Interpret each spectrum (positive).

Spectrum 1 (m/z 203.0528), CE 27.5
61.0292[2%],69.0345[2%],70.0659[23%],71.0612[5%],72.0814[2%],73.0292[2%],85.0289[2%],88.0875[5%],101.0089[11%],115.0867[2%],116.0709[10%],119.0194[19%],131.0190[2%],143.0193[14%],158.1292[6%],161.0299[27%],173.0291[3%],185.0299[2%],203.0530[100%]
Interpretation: Not annotated.

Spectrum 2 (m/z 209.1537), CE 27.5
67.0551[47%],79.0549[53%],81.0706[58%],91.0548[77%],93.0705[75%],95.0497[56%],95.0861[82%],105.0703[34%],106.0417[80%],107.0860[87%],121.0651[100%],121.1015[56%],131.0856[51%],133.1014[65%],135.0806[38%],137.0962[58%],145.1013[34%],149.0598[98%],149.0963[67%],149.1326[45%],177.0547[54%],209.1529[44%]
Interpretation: Likely formula C13H20O2 ([M+H]+, ion C13H21O2+).
Annotated peaks: 209.1529 precursor; 149.1326 C11H17+ loss of C2H4O2; 149.0963 C10H13O+ loss of C3H8O; 145.1013 C11H13+ loss of C2H8O2; 137.0962 C9H13O+ loss of C4H8O; 135.0806 C9H11O+ loss of C4H10O; 133.1014 C10H13+ loss of C3H8O2; 131.0856 C10H11+ loss of C3H10O2; 121.1015 C9H13+ loss of C4H8O2; 121.0651 C8H9O+ loss of C5H12O; 107.0860 C8H11+; 106.0417 C7H6O+•; 105.0703 C8H9+; 95.0861 C7H11+; 95.0497 C6H7O+; 93.0705 C7H9+; 91.0548 C7H7+; 81.0706 C6H9+; 79.0549 C6H7+; 67.0551 C5H7+
Chance of each structure for C13H20O2 [M+H]+: 0.10 CC(=O)C=CC12OC1(C)CCCC2(C)C; 0.06 hydroxy-beta-ionone, CC(=O)C=CC1=C(C)CC(O)CC1(C)C; 0.84 something else

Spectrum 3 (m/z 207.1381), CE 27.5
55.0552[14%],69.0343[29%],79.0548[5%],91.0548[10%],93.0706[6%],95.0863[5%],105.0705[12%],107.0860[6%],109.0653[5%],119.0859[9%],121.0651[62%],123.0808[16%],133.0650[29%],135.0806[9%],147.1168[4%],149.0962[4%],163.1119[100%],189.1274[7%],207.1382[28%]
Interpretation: Best ion formula, uncertain: C13H19O2+. The call may need more than this one scan.
Annotated peaks: 207.1382 precursor; 189.1274 C13H17O+ loss of H2O; 163.1119 C11H15O+ loss of C2H4O; 149.0962 C10H13O+ loss of C3H6O; 147.1168 C11H15+ loss of C2H4O2; 135.0806 C9H11O+ loss of C4H8O; 133.0650 C9H9O+ loss of C4H10O; 123.0808 C8H11O+ loss of C5H8O; 121.0651 C8H9O+ loss of C5H10O; 119.0859 C9H11+ loss of C4H8O2; 109.0653 C7H9O+ loss of C6H10O; 107.0860 C8H11+; 105.0705 C8H9+; 95.0863 C7H11+; 93.0706 C7H9+; 91.0548 C7H7+; 79.0548 C6H7+; 69.0343 C4H5O+; 55.0552 C4H7+

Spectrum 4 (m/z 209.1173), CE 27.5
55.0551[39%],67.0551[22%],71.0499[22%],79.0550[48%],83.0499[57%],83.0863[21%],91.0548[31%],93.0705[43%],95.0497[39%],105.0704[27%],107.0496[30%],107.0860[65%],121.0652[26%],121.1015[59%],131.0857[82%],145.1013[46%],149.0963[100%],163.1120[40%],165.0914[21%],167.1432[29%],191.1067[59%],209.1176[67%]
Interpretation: Tentatively 12-hydroxyjasmonic acid, O=C(O)CC1CCC(=O)C1CC=CCCO or a related isomer (C12H18O4, [M+H-H2O]+).
Annotated peaks: 209.1176 precursor; 191.1067 C12H15O2+ loss of H2O; 165.0914 C10H13O2+ loss of C2H4O; 163.1120 C11H15O+ loss of CH2O2; 149.0963 C10H13O+ loss of C2H4O2; 145.1013 C11H13+ loss of CH2O2 + H2O; 131.0857 C10H11+ loss of C2H6O3; 121.1015 C9H13+ loss of C3H4O3; 121.0652 C8H9O+ loss of C4H8O2; 107.0860 C8H11+; 107.0496 C7H7O+; 105.0704 C8H9+; 95.0497 C6H7O+; 93.0705 C7H9+; 91.0548 C7H7+; 83.0863 C6H11+; 83.0499 C5H7O+; 79.0550 C6H7+; 71.0499 C4H7O+; 67.0551 C5H7+; 55.0551 C4H7+
Chance of each structure for C12H18O4 [M+H-H2O]+: 0.22 12-hydroxyjasmonic acid, O=C(O)CC1CCC(=O)C1CC=CCCO; 0.06 4'-hydroxyjasmonic acid, CC(O)C=CCC1C(=O)CCC1CC(=O)O; 0.72 something else

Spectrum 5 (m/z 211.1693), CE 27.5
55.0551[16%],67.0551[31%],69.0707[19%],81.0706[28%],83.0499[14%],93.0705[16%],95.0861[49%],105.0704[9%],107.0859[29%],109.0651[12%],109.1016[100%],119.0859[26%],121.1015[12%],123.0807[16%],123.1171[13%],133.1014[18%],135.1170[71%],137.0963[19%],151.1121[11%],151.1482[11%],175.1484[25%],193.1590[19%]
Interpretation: Likely formula C13H22O2 ([M+H]+, ion C13H23O2+).
Annotated peaks: 193.1590 C13H21O+ loss of H2O; 175.1484 C13H19+ loss of 2 H2O; 151.1482 C11H19+ loss of C2H4O2; 151.1121 C10H15O+ loss of C3H8O; 137.0963 C9H13O+ loss of C4H10O; 135.1170 C10H15+ loss of C3H8O2; 133.1014 C10H13+ loss of C3H10O2; 123.1171 C9H15+ loss of C4H8O2; 123.0807 C8H11O+ loss of C5H12O; 121.1015 C9H13+ loss of C4H10O2; 109.1016 C8H13+; 109.0651 C7H9O+; 107.0859 C8H11+; 105.0704 C8H9+; 95.0861 C7H11+; 93.0705 C7H9+; 83.0499 C5H7O+; 81.0706 C6H9+; 69.0707 C5H9+; 67.0551 C5H7+; 55.0551 C4H7+

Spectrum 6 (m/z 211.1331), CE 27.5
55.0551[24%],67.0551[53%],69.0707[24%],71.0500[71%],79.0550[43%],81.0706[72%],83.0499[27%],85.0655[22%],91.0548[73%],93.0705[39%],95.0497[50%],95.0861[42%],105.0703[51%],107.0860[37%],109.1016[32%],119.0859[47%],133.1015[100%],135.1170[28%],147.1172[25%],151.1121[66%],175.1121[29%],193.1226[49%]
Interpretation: [M+H]+ of C12H18O3; best candidate, uncertain: Jasmonic acid, CCC=CCC1C(=O)CCC1CC(=O)O.
Annotated peaks: 193.1226 C12H17O2+ loss of H2O; 175.1121 C12H15O+ loss of 2 H2O; 151.1121 C10H15O+ loss of C2H4O2; 147.1172 C11H15+ loss of CH2O2 + H2O; 135.1170 C10H15+ loss of C2H4O3; 133.1015 C10H13+ loss of C2H6O3; 119.0859 C9H11+ loss of C3H8O3; 109.1016 C8H13+; 107.0860 C8H11+; 105.0703 C8H9+; 95.0861 C7H11+; 95.0497 C6H7O+; 93.0705 C7H9+; 91.0548 C7H7+; 85.0655 C5H9O+; 83.0499 C5H7O+; 81.0706 C6H9+; 79.0550 C6H7+; 71.0500 C4H7O+; 69.0707 C5H9+; 67.0551 C5H7+; 55.0551 C4H7+
Chance of each structure for C12H18O3 [M+H]+: 0.59 Jasmonic acid, CCC=CCC1C(=O)CCC1CC(=O)O; 0.06 CCCCC=CC1CC2OC(=O)CC2O1; 0.35 something else

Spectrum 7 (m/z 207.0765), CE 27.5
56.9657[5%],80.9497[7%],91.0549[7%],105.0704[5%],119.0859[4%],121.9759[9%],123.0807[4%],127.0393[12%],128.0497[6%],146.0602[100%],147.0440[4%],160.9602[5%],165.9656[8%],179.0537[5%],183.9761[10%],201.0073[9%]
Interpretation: Likely formula C10H10N2O3 ([M+H]+, ion C10H11N2O3+).
Annotated peaks: 147.0440 C9H7O2+ loss of CH4N2O; 146.0602 C9H8NO+ loss of CH3NO2; 128.0497 C9H6N+ loss of CH5NO3; 127.0393 C6H7O3+ loss of C4H4N2; 123.0807 C8H11O+ loss of C2N2O2; 119.0859 C9H11+ loss of CN2O3; 105.0704 C8H9+; 91.0549 C7H7+

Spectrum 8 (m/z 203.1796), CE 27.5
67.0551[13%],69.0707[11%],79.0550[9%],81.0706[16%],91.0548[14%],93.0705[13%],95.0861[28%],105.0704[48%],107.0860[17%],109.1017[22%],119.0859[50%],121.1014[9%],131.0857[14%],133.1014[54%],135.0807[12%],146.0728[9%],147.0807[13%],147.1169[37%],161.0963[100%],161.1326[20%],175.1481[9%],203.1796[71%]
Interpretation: Ion formula C15H23+; adduct and structure open.
Annotated peaks: 203.1796 precursor; 175.1481 C13H19+ loss of C2H4; 161.1326 C12H17+ loss of C3H6; 147.1169 C11H15+ loss of C4H8; 133.1014 C10H13+ loss of C5H10; 131.0857 C10H11+ loss of C5H12; 121.1014 C9H13+ loss of C6H10; 119.0859 C9H11+ loss of C6H12; 109.1017 C8H13+ loss of C7H10; 107.0860 C8H11+ loss of C7H12; 105.0704 C8H9+ loss of C7H14; 95.0861 C7H11+; 93.0705 C7H9+; 91.0548 C7H7+; 81.0706 C6H9+; 79.0550 C6H7+; 69.0707 C5H9+; 67.0551 C5H7+

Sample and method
Organism listed for the study: Perilla frutescens
Mass spectrometer: Q Exactive
Study: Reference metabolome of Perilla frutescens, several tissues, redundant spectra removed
